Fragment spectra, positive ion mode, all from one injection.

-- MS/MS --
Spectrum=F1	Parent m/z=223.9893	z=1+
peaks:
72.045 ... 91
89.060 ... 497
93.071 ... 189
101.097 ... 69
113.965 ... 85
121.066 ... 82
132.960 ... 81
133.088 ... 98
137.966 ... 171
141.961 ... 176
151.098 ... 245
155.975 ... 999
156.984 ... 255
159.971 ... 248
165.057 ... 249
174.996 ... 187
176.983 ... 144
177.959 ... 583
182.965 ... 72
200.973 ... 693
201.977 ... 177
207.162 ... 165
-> Likely inorganic or metal-containing ion. RT 170 s.

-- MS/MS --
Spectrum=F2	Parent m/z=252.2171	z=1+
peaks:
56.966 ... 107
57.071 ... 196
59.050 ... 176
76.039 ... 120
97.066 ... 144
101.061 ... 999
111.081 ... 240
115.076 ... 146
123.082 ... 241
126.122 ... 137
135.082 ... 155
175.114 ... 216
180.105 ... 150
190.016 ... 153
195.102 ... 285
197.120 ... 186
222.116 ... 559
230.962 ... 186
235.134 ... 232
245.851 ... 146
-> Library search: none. No formula scored well. RT 168 s.

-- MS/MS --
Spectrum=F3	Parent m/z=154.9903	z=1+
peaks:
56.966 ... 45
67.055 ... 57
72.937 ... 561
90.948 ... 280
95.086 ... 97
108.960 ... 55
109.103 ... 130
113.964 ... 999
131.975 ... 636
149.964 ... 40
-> Likely inorganic or metal-containing ion. RT 169 s.

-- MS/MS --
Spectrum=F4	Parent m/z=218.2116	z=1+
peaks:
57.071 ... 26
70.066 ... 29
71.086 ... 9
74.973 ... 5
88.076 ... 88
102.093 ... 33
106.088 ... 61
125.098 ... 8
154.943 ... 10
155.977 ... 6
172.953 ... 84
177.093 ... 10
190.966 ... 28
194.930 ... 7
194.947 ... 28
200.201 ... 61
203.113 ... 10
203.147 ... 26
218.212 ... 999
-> Ion formula C12H28NO2+; adduct and structure open. RT 171 s.

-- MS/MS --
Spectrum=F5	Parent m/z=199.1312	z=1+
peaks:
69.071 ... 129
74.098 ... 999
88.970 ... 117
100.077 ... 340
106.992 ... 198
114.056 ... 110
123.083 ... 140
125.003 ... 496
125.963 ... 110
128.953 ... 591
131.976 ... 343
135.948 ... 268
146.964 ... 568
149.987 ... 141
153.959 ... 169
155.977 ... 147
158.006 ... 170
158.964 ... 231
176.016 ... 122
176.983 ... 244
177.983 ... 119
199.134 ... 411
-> Best ion formula, uncertain: C9H20NaO3+. Another ion of the same compound would help confirm this. Much of the strong signal is not assigned to this ion. RT 170 s.

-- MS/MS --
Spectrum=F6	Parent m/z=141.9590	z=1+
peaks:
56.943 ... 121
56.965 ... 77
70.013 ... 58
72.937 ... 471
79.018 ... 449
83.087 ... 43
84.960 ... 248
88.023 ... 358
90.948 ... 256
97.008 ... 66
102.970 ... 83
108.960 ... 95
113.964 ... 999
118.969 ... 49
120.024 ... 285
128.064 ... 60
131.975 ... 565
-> Likely inorganic or metal-containing ion. RT 165 s.

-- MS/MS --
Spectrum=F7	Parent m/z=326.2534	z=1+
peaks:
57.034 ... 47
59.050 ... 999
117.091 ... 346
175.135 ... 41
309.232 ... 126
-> [M+NH4]+ of C15H32O6, probably PPG (5), CC(O)COC(C)COC(C)COC(C)COC(C)CO. Class: Organooxygen compounds. RT 175 s.
Peak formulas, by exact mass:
- 57.034 C3H5O+
- 59.050 C3H7O+
- 117.091 C6H13O2+
Candidates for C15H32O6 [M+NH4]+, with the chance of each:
- PPG (5), CC(O)COC(C)COC(C)COC(C)COC(C)CO: 0.70
- OCCCOCCCOCCCOCCCOCCCO: 0.09
- CC(O)COCC(C)OC(C)COCC(C)OC(C)CO: 0.03
- none of these: 0.18

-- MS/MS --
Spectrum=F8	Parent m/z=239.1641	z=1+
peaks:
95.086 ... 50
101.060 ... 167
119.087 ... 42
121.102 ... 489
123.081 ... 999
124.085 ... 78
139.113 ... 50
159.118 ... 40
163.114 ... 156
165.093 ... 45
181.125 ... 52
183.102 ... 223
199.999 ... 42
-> Likely formula C14H22O3 ([M+H]+, ion C14H23O3+). RT 169 s.
Peak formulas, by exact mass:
- 95.086 C7H11+ loss of C7H12O3
- 101.060 C5H9O2+ loss of C9H14O
- 119.087 C9H11+ loss of C5H12O3
- 121.102 C9H13+ loss of C5H10O3
- 123.081 C8H11O+ loss of C6H12O2
- 139.113 C9H15O+ loss of C5H8O2
- 159.118 C12H15+ loss of C2H8O3
- 183.102 C10H15O3+ loss of C4H8

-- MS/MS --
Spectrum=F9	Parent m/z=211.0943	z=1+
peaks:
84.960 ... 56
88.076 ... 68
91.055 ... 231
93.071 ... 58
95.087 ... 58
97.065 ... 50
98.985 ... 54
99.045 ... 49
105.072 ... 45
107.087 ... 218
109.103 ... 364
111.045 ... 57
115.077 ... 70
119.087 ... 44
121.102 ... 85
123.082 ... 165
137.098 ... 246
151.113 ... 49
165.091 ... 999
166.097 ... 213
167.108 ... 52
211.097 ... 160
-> Likely formula C11H14O4 ([M+H]+, ion C11H15O4+). RT 170 s.
Peak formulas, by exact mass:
- 91.055 C7H7+ loss of C4H8O4
- 93.071 C7H9+ loss of C4H6O4
- 95.087 C7H11+ loss of C4H4O4
- 97.065 C6H9O+ loss of C5H6O3
- 99.045 C5H7O2+ loss of C6H8O2
- 107.087 C8H11+ loss of C3H4O4
- 109.103 C8H13+ loss of C3H2O4
- 111.045 C6H7O2+ loss of C5H8O2
- 115.077 C6H11O2+ loss of C5H4O2
- 119.087 C9H11+ loss of C2H4O4
- 121.102 C9H13+ loss of C2H2O4
- 123.082 C8H11O+ loss of C3H4O3
- 165.091 C10H13O2+ loss of CH2O2
- 167.108 C10H15O2+ loss of CO2
- 211.097 C11H15O4+ precursor

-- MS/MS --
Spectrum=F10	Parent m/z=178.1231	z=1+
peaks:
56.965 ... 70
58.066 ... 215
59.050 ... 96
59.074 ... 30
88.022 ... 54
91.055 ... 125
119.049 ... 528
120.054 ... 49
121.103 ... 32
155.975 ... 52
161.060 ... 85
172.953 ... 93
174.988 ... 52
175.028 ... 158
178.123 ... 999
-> Likely formula C11H15NO ([M+H]+, ion C11H16NO+). This scan alone may not settle the call. RT 171 s.
Peak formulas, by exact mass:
- 58.066 C3H8N+ loss of C8H8O
- 59.050 C3H7O+ loss of C8H9N
- 91.055 C7H7+ loss of C4H9NO
- 119.049 C8H7O+ loss of C3H9N
- 178.123 C11H16NO+ precursor

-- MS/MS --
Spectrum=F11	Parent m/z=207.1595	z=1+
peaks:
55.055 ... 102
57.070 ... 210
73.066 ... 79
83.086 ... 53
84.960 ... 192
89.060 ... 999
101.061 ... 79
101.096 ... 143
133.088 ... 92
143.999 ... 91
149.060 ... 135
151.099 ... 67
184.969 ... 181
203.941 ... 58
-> [M+H]+ of C10H22O4, probably Triethylene glycol monobutyl ether, CCCCOCCOCCOCCO. Class: Organooxygen compounds. RT 168 s.
Peak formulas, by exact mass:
- 55.055 C4H7+ loss of C6H16O4
- 57.070 C4H9+ from *CCCC
- 73.066 C4H9O+ from *OCCCC
- 83.086 C6H11+ loss of C4H12O4
- 89.060 C4H9O2+ from *CCOCCO
- 101.061 C5H9O2+ loss of C5H14O2
- 101.096 C6H13O+ from *CCOCCCC
Candidates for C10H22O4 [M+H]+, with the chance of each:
- Triethylene glycol monobutyl ether, CCCCOCCOCCOCCO: 0.85
- none of these: 0.15

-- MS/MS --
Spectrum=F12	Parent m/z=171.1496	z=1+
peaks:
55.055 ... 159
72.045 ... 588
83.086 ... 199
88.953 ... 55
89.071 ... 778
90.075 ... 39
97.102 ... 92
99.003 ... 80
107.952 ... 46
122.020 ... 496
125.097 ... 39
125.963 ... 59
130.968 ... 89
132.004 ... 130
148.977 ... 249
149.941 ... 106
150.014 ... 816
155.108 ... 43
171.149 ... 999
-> Ion formula C9H19N2O+; adduct and structure open. This scan alone may not settle the call. RT 174 s.

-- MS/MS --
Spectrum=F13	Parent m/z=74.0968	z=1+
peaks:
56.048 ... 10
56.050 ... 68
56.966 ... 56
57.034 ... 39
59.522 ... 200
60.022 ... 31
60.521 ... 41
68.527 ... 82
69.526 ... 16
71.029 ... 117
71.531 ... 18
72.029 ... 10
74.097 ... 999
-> Best ion formula, uncertain: C4H12N+. This scan alone may not settle the call. RT 164 s.

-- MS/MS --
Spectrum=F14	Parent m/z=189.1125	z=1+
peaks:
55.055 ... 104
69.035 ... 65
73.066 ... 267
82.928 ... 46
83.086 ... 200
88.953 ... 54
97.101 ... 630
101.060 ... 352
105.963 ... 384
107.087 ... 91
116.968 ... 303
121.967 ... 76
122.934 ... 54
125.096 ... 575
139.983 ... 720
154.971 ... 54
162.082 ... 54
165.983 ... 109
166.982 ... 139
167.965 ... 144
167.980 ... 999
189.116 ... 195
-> Best ion formula, uncertain: C9H17O4+. Much of the strong signal is not assigned to this ion. RT 172 s.

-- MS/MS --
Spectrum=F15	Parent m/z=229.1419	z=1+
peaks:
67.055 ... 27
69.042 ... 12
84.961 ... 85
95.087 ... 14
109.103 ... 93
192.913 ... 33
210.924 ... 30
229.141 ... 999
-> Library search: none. No formula scored well. RT 167 s.

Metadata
Organism: Mus musculus
Acquired on: Q-Exactive
Preparation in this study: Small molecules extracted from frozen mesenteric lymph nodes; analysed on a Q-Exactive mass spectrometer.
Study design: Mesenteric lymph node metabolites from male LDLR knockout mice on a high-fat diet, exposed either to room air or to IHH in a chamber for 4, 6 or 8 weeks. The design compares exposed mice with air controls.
This injection: material: mesenteric lymph node; medium: high-fat diet; genotype: LDLR knockout
Project: Mouse Mesenteric Lymph Node Metabolites
